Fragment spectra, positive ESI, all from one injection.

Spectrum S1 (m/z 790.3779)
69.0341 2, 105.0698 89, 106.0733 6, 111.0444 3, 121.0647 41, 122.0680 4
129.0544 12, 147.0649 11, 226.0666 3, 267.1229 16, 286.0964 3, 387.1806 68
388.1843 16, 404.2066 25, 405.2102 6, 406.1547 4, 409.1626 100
Likely formula C22H26O6 ([2M+NH4]+, ion C44H56NO12+). Another ion of the same compound would help confirm this. tR 539 s.
Peak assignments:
- 105.0698 C8H9+
- 121.0647 C8H9O+
- 129.0544 C6H9O3+
- 147.0649 C6H11O4+
- 267.1229 C14H19O5+
- 387.1806 C22H27O6+
- 404.2066 C22H30NO6+
- 409.1626 C24H25O6+

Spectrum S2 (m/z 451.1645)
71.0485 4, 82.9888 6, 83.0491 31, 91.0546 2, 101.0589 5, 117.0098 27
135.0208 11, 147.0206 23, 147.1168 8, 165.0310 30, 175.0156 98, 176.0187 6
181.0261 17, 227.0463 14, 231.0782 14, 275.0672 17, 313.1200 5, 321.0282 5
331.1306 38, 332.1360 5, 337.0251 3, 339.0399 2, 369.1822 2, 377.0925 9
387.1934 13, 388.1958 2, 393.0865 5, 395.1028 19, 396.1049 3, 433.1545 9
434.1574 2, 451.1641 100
Best ion formula, uncertain: C19H33O8P2+. tR 520 s.
Peak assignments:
- 82.9888 H4O3P+
- 83.0491 C5H7O+
- 101.0589 C5H9O2+
- 135.0208 C4H8O3P+
- 147.0206 C5H8O3P+
- 147.1168 C11H15+
- 165.0310 C5H10O4P+
- 175.0156 C6H8O4P+
- 181.0261 C5H10O5P+
- 227.0463 C10H12O4P+
- 231.0782 C10H16O4P+
- 313.1200 C15H22O5P+
- 321.0282 C11H15O7P2+
- 393.0865 C15H23O8P2+ (loss of C4H10)
- 395.1028 C15H25O8P2+ (loss of C4H8)
- 433.1545 C19H31O7P2+ (loss of H2O)
- 451.1641 C19H33O8P2+ precursor

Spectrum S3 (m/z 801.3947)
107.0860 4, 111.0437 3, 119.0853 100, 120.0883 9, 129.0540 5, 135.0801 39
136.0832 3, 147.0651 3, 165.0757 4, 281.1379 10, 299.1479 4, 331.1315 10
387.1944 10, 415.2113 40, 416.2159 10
Fragments with one fitting formula: 135.0801 C9H11O+, 119.0853 C9H11+. tR 603 s.

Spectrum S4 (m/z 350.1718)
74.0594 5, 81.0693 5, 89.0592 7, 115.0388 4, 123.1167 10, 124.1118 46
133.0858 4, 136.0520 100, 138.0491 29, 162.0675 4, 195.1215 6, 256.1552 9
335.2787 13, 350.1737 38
Fragments with one fitting formula: 124.1118 C8H14N+, 123.1167 C9H15+, 89.0592 C4H9O2+. tR 688 s.

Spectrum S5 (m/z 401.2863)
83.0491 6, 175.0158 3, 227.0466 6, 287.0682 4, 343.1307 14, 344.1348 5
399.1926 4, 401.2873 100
Best ion formula, uncertain: C20H42NaO6+. Another ion of the same compound would help confirm this. tR 700 s.

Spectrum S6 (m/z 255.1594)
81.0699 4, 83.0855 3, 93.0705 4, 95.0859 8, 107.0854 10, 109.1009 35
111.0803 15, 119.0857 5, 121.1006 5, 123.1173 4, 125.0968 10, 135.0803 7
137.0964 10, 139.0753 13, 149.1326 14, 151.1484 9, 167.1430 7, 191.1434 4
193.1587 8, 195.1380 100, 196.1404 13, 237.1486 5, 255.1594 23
Likely formula C14H22O4 ([M+H]+, ion C14H23O4+). tR 499 s.
Peak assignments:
- 93.0705 C7H9+
- 95.0859 C7H11+
- 107.0854 C8H11+
- 109.1009 C8H13+
- 111.0803 C7H11O+
- 119.0857 C9H11+
- 121.1006 C9H13+
- 125.0968 C8H13O+
- 135.0803 C9H11O+
- 137.0964 C9H13O+
- 139.0753 C8H11O2+
- 149.1326 C11H17+
- 151.1484 C11H19+
- 167.1430 C11H19O+ (loss of C3H4O3)
- 191.1434 C13H19O+ (loss of CH2O2 + H2O)
- 193.1587 C13H21O+ (loss of CH2O3)
- 195.1380 C12H19O2+ (loss of C2H4O2)
- 237.1486 C14H21O3+ (loss of H2O)
- 255.1594 C14H23O4+ precursor

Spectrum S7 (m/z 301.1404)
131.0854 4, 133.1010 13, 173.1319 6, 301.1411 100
Best ion formula, uncertain: C16H22NaO4+. This scan alone may not settle the call. tR 782 s.
Chance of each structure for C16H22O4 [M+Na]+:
- O=C(O)C1C2CCCCC2=C2CCCCC2C1C(=O)O: 0.10
- CC(C)(Cc1cccc(CC(C)(C)C(=O)O)c1)C(=O)O: 0.04
- something else: 0.86
Peak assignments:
- 131.0854 C10H11+
- 133.1010 C10H13+
- 173.1319 C13H17+
- 301.1411 C16H22NaO4+ precursor

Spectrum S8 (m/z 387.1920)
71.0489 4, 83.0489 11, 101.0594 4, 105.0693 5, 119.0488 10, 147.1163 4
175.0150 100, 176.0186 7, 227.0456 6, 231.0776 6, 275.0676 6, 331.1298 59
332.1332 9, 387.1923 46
Best ion formula, uncertain: C19H32O6P+. tR 594 s.
Chance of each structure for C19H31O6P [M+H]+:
- CC(C)(C)c1ccc(OP2(=O)OCC(CO)(CO)CO2)c(C(C)(C)C)c1 (in silico): 0.18
- something else: 0.82
Peak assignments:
- 71.0489 C4H7O+
- 83.0489 C5H7O+
- 101.0594 C5H9O2+
- 105.0693 C8H9+
- 119.0488 C8H7O+
- 147.1163 C11H15+
- 175.0150 C6H8O4P+
- 227.0456 C10H12O4P+
- 231.0776 C10H16O4P+
- 275.0676 C11H16O6P+
- 331.1298 C15H24O6P+ (loss of C4H8)
- 387.1923 C19H32O6P+ precursor

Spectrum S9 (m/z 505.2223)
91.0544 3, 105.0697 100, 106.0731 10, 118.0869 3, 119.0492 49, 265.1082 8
Tentative formulas, best first: C31H29N4O3+ (score 0.22, explains 94%). Fragments with one fitting formula: 105.0697 C8H9+. tR 544 s.

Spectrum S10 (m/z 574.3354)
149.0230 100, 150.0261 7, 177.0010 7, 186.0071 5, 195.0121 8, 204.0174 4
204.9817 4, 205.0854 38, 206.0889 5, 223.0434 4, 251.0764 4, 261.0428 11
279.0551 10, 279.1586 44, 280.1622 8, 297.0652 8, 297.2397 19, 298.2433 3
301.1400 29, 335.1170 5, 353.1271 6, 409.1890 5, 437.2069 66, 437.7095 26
Best ion formula, uncertain: C32H48NO8+. Another ion of the same compound would help confirm this. tR 754 s.
Peak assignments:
- 149.0230 C8H5O3+
- 205.0854 C12H13O3+
- 279.1586 C16H23O4+

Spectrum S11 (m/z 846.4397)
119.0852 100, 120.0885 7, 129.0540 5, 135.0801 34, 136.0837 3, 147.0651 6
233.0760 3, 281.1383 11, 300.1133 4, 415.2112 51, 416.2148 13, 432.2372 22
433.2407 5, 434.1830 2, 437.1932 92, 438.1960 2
Fragments with one fitting formula: 147.0651 C6H11O4+, 135.0801 C9H11O+, 119.0852 C9H11+. tR 606 s.

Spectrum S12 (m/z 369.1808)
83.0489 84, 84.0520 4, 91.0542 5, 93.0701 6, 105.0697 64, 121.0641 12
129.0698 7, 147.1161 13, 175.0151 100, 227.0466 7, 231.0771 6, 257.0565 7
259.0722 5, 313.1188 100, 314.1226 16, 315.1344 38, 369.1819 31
Best ion formula, uncertain: C19H30O5P+. tR 671 s.
Chance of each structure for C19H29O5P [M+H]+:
- CC(C)(C)c1ccc(OP2(=O)OCC3(COC3)CO2)c(C(C)(C)C)c1 (in silico): 0.14
- something else: 0.86
Peak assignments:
- 83.0489 C5H7O+
- 91.0542 C7H7+
- 93.0701 C7H9+
- 105.0697 C8H9+
- 121.0641 C8H9O+
- 129.0698 C10H9+
- 147.1161 C11H15+
- 175.0151 C6H8O4P+
- 227.0466 C10H12O4P+
- 231.0771 C10H16O4P+
- 257.0565 C11H14O5P+
- 259.0722 C11H16O5P+
- 313.1188 C15H22O5P+ (loss of C4H8)
- 315.1344 C15H24O5P+ (loss of C4H6)
- 369.1819 C19H30O5P+ precursor

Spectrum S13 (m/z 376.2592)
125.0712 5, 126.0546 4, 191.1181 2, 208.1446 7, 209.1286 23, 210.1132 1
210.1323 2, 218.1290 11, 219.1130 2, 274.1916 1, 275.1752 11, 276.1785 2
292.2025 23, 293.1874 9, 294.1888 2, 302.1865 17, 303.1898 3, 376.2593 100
Likely CC(C)(C)C(=O)Nc1cc(NC(=O)C(C)(C)C)cc(NC(=O)C(C)(C)C)c1 (C21H33N3O3, [M+H]+). Likely class: Benzene and substituted derivatives. tR 569 s.
Chance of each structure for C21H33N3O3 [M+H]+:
- CC(C)(C)C(=O)Nc1cc(NC(=O)C(C)(C)C)cc(NC(=O)C(C)(C)C)c1: 0.71
- something else: 0.29
Peak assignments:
- 125.0712 C6H9N2O+
- 126.0546 C6H8NO2+
- 191.1181 C11H15N2O+
- 208.1446 C11H18N3O+
- 209.1286 C11H17N2O2+
- 210.1132 C11H16NO3+
- 218.1290 C12H16N3O+
- 219.1130 C12H15N2O2+
- 274.1916 C16H24N3O+
- 275.1752 C16H23N2O2+ (*c1cc(NC(=O)C(C)(C)C)cc(NC(=O)C(C)(C)C)c1)
- 293.1874 C19H23N3+•
- 302.1865 C17H24N3O2+ (loss of C4H10O)
- 376.2593 C21H34N3O3+ precursor

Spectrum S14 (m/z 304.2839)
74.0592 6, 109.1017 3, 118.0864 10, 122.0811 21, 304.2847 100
Likely formula C17H37NO3 ([M+H]+, ion C17H38NO3+). tR 596 s.
Peak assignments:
- 74.0592 C3H8NO+
- 109.1017 C8H13+
- 118.0864 C5H12NO2+
- 122.0811 C4H12NO3+
- 304.2847 C17H38NO3+ precursor

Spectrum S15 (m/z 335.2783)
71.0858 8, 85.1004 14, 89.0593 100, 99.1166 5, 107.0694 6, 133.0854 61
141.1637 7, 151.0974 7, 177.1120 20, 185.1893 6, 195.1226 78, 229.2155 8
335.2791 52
[M+H]+ of C18H38O5; a weak lead is 2-[2-[2-(2-decoxyethoxy)ethoxy]ethoxy]ethanol, CCCCCCCCCCOCCOCCOCCOCCO or something close to it. Likely class: Organooxygen compounds. tR 688 s.
Chance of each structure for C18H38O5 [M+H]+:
- 2-[2-[2-(2-decoxyethoxy)ethoxy]ethoxy]ethanol, CCCCCCCCCCOCCOCCOCCOCCO: 0.56
- 2-[2-[2-[2-(3-methylnonoxy)ethoxy]ethoxy]ethoxy]ethanol, CCCCCCC(C)CCOCCOCCOCCOCCO: 0.06
- 2-[2-[2-[2-(2-methylnonoxy)ethoxy]ethoxy]ethoxy]ethanol, CCCCCCCC(C)COCCOCCOCCOCCO: 0.03
- something else: 0.35
Peak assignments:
- 71.0858 C5H11+
- 85.1004 C6H13+
- 99.1166 C7H15+
- 107.0694 C4H11O3+
- 141.1637 C10H21+
- 185.1893 C12H25O+
- 195.1226 C8H19O5+
- 229.2155 C14H29O2+
- 335.2791 C18H39O5+ precursor

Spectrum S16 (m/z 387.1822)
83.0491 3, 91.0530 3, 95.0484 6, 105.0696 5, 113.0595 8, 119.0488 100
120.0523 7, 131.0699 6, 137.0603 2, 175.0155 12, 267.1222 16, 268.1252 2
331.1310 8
Fragments with one fitting formula: 131.0699 C6H11O3+, 113.0595 C6H9O2+, 105.0696 C8H9+. tR 609 s.

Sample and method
The study covers: Burkholderia cenocepacia J2315, Burkholderia cenocepacia K56-2Valvano
MS platform: impact II
This injection: extract: ethyl acetate; method: positive mode, impact II; medium: M9 minimal medium
Study: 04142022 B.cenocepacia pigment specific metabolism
